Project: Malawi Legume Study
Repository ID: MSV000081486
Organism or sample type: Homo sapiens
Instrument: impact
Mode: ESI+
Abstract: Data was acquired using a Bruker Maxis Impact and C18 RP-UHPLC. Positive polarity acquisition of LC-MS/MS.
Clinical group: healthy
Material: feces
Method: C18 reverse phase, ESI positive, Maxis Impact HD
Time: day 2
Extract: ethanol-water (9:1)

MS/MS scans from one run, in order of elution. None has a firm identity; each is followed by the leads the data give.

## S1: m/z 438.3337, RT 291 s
msms = [(86.096, 37, "C5H12N+"), (95.058, 37), (110.071, 224, "C5H8N3+"), (111.077, 38), (136.112, 38, "C9H14N+"), (137.060, 51, "C8H9O2+"), (144.081, 50, "C10H10N+"), (154.928, 40), (156.054, 38), (156.078, 546, "C6H10N3O2+"), (157.079, 64), (168.164, 40), (175.028, 54), (194.121, 40), (219.080, 38, "C16H11O+"), (220.119, 38), (238.893, 47), (271.843, 37), (301.169, 54), (341.282, 53, "C19H37N2O3+"), (365.001, 44), (374.314, 60), (376.123, 38), (377.192, 37), (391.311, 44), (413.490, 60), (414.470, 42), (418.299, 37), (418.700, 53), (420.322, 243, "C24H42N3O3+"), (421.327, 83), (422.218, 41), (422.340, 45), (422.983, 44), (436.315, 127), (438.333, 1000, "C24H44N3O4+ precursor")]
Identity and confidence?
Best ion formula, uncertain: C24H44N3O4+. (p = 0.66).
Ranked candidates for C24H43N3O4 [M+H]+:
- CCCCCCCCCCCCCCCC(O)CC(=O)NC(Cc1cnc[nH]1)C(=O)O (in silico) (11%)
- CCCCCCCCCCCCCCCCC(O)C(=O)NC(Cc1cnc[nH]1)C(=O)O (in silico) (5%)
- none of these (84%)

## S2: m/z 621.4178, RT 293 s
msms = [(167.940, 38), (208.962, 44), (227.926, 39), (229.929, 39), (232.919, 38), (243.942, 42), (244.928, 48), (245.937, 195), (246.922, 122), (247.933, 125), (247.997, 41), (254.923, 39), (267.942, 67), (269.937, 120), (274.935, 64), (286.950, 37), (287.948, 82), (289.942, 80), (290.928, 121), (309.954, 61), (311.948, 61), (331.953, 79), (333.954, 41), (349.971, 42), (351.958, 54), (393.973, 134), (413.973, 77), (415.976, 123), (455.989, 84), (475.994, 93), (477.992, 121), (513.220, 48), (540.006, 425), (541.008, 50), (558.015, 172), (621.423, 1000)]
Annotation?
Ion formula C30H62NaO11+; adduct and structure open. Another ion of the same compound would help confirm this. Some main peaks are unassigned, so the spectrum may be mixed.

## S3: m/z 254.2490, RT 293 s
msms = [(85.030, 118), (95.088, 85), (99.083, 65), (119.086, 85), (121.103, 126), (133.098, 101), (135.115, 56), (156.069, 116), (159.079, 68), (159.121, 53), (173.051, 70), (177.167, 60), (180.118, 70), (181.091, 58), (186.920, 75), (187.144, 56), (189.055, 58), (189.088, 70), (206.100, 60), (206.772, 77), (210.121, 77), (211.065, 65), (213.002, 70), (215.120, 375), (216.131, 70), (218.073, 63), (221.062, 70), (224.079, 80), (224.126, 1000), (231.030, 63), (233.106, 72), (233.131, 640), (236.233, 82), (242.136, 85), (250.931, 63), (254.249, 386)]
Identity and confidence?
Best ion formula, uncertain: C16H32NO+. A better scan would help confirm this. Some main peaks are unassigned, so the spectrum may be mixed.

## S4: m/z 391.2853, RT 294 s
msms = [(109.100, 26), (121.101, 28), (143.081, 20), (145.101, 39), (147.117, 41, "C11H15+"), (151.114, 30), (157.103, 26), (159.117, 53, "C12H15+"), (165.126, 38), (173.133, 45, "C13H17+"), (185.134, 40), (187.149, 19), (199.147, 38), (201.161, 23), (207.139, 49, "C13H19O2+"), (213.167, 35), (223.153, 20), (227.182, 23), (229.159, 20), (239.180, 19), (241.198, 25), (243.167, 20), (245.190, 30), (249.185, 19), (259.167, 33), (309.260, 22), (319.242, 46, "C24H31+"), (327.272, 19), (337.253, 315, "C24H33O+"), (338.260, 81), (355.265, 1000, "C24H35O2+"), (356.267, 231), (373.273, 701, "C24H37O3+"), (374.279, 154), (375.283, 22), (391.285, 65, "C24H39O4+ precursor")]
What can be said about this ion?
Likely cholic acid, CC(CCC(=O)O)C1CCC2C3C(O)CC4CC(O)CCC4(C)C3CC(O)C12C or a close isomer (C24H40O5, [M+H-H2O]+). Class: Steroids and steroid derivatives. (p = 0.75).
Ranked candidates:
- cholic acid, CC(CCC(=O)O)C1CCC2C3C(O)CC4CC(O)CCC4(C)C3CC(O)C12C as [M+H-H2O]+ (35%)
- CC(CCC(=O)O)C1CCC2C3CCC4CC(O)CCC4(C)C34OC4CC12C as [M+H]+ (4%)
- 3beta-Hydroxy-11-oxo-5beta-cholan-24-oic Acid, CC(CCC(=O)O)C1CCC2C3CCC4CC(O)CCC4(C)C3C(=O)CC12C as [M+H]+ (4%)
- CC(CCC(=O)O)C1CCC2C3C(O)CC4CC(O)CCC4(C)C3C(O)CC12C as [M+H-H2O]+ (4%)
- 3alpha,12alpha,15alpha-Trihydroxy-5beta-cholan-24-oic Acid, CC(CCC(=O)O)C1CC(O)C2C3CCC4CC(O)CCC4(C)C3CC(O)C12C as [M+H-H2O]+ (4%)
- none of these (49%)

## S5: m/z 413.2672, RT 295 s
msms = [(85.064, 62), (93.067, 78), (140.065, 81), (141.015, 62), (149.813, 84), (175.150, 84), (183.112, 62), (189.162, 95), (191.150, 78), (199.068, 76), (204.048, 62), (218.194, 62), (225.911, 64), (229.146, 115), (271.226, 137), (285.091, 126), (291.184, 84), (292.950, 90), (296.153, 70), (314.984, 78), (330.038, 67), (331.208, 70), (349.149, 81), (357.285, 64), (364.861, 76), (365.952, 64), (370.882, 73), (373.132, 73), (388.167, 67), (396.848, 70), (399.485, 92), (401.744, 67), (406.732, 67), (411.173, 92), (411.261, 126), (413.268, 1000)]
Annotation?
Best ion formula, uncertain: C24H38NaO4+. A better scan would help confirm this.

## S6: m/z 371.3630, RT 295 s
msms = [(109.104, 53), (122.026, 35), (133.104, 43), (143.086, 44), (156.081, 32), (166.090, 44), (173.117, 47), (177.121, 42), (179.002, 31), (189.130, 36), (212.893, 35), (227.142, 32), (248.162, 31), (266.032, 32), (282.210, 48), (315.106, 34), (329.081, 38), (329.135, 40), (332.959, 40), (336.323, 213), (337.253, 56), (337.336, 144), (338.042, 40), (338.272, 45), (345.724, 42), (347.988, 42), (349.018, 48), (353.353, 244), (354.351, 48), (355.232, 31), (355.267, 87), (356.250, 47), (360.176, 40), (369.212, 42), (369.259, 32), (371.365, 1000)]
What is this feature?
Best ion formula, uncertain: C22H47N2O2+. A better scan would help confirm this.

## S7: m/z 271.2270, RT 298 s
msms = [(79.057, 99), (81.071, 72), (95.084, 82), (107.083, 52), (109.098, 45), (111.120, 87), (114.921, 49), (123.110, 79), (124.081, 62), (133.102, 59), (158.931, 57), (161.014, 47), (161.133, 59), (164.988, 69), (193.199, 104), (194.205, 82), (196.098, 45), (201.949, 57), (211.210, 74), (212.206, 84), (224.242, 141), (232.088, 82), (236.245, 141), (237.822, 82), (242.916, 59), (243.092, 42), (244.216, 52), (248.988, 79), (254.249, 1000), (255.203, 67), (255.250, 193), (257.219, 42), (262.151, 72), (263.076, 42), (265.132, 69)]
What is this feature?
Best ion formula, uncertain: C16H31O3+. A better scan would help confirm this. Some main peaks are unassigned, so the spectrum may be mixed.

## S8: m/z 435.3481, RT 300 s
msms = [(95.057, 46), (97.063, 21), (97.102, 25), (99.025, 23), (99.986, 22), (109.100, 24), (110.071, 496), (123.080, 30), (130.067, 25), (156.047, 29), (156.078, 1000), (157.080, 31), (161.130, 35), (199.070, 26), (213.163, 20), (215.177, 20), (236.880, 21), (237.047, 26), (263.205, 20), (300.173, 25), (301.252, 20), (303.124, 22), (310.156, 23), (356.308, 40), (381.319, 77, "C27H41O+"), (393.875, 27), (399.092, 21), (399.329, 35), (401.306, 48, "C26H41O3+"), (401.332, 41), (403.079, 24), (407.431, 23), (417.328, 43), (420.322, 362), (420.790, 23), (421.317, 89)]
Annotation?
Ion formula C27H47O4+; adduct and structure open. A better scan would help confirm this. (p = 0.91)

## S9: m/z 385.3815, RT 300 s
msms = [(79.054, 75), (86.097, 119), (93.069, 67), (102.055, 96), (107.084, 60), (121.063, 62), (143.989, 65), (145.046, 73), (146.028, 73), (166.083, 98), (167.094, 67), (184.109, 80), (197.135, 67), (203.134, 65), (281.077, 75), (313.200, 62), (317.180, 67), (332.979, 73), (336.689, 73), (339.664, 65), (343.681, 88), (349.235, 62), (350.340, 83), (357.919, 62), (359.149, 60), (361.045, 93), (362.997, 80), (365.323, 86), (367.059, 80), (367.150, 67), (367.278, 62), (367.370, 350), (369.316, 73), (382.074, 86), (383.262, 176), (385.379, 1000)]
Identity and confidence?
Best ion formula, uncertain: C23H49N2O2+. A better scan would help confirm this.

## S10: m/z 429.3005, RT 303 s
msms = [(84.081, 93), (105.069, 96, "C8H9+"), (107.083, 87), (119.084, 1000, "C9H11+"), (120.093, 105), (121.093, 102), (135.081, 366, "C9H11O+"), (145.104, 99), (149.141, 122), (180.099, 113), (183.118, 93, "C14H15+"), (184.130, 99), (189.963, 93), (209.137, 96), (233.150, 134), (247.183, 105), (269.194, 93), (281.139, 227), (287.128, 125, "C17H19O4+"), (299.187, 87), (308.294, 87), (344.088, 102), (347.272, 90, "C26H35+"), (349.130, 108), (365.284, 145, "C26H37O+"), (366.290, 113), (374.182, 99), (375.269, 108, "C27H35O+"), (393.278, 259, "C27H37O2+"), (394.282, 154), (404.048, 96), (406.048, 96), (407.066, 93), (411.290, 215, "C27H39O3+"), (415.216, 279), (429.297, 105, "C27H41O4+ precursor")]
What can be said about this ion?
Best ion formula, uncertain: C27H41O4+. (p = 0.89)

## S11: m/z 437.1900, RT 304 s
msms = [(95.058, 33), (110.070, 398), (145.094, 39), (149.089, 30), (156.007, 30), (156.077, 687), (157.080, 57), (192.887, 33), (198.029, 31), (200.764, 35), (226.062, 28), (243.941, 27), (246.916, 25), (250.970, 24), (272.228, 36), (289.906, 36), (303.126, 28, "C17H19O5+"), (309.180, 47), (325.099, 27), (343.096, 27), (359.187, 24), (367.203, 36), (374.322, 47), (383.212, 31), (390.123, 31), (394.201, 35), (416.019, 49), (418.184, 43), (418.317, 52), (420.323, 465), (421.166, 27), (421.317, 51), (426.716, 36), (427.103, 30), (435.101, 27), (437.195, 1000, "C24H30NaO6+ precursor")]
Identity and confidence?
Best ion formula, uncertain: C24H30NaO6+. Another ion of the same compound would help confirm this. (p = 0.58)

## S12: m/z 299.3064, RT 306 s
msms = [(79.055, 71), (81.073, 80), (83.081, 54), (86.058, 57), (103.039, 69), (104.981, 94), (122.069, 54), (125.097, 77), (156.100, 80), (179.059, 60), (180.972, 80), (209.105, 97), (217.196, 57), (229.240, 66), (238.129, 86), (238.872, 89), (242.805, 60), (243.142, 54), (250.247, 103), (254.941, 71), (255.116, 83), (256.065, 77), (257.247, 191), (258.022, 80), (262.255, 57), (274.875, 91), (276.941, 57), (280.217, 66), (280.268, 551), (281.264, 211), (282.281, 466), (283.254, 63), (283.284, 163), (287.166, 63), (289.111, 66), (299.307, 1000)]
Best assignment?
Best ion formula, uncertain: C18H39N2O+. A better scan would help confirm this.

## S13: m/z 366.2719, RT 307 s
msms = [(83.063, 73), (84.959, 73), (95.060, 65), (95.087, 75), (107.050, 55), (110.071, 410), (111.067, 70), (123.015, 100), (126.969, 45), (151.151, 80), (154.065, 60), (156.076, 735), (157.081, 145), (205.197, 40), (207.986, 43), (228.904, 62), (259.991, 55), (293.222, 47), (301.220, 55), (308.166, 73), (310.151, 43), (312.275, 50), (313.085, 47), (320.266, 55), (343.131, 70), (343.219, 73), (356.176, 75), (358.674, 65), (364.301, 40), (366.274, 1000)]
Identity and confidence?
Small ions: 95.087 C7H11+. Formula: undetermined. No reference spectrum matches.

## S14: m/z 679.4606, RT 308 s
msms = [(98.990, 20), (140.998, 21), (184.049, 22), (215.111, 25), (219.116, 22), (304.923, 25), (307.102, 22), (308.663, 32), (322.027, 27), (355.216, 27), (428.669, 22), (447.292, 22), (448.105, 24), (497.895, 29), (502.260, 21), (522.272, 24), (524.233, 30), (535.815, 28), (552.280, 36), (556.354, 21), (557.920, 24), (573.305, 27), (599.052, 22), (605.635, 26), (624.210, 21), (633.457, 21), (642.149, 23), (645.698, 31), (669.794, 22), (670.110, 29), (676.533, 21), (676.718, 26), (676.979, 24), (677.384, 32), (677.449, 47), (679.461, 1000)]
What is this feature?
Best ion formula, uncertain: C33H68NaO12+. Another ion of the same compound would help confirm this.

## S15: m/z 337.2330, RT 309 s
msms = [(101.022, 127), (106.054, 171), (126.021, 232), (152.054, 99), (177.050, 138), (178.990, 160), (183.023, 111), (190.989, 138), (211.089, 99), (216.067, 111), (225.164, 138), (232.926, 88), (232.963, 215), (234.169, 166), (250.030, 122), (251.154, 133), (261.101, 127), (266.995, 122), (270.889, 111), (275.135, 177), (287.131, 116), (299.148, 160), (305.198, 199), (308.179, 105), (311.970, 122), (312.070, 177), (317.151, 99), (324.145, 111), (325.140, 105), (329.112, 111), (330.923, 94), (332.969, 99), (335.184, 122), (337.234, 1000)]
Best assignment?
Best ion formula, uncertain: C18H34NaO4+. Another ion of the same compound would help confirm this.
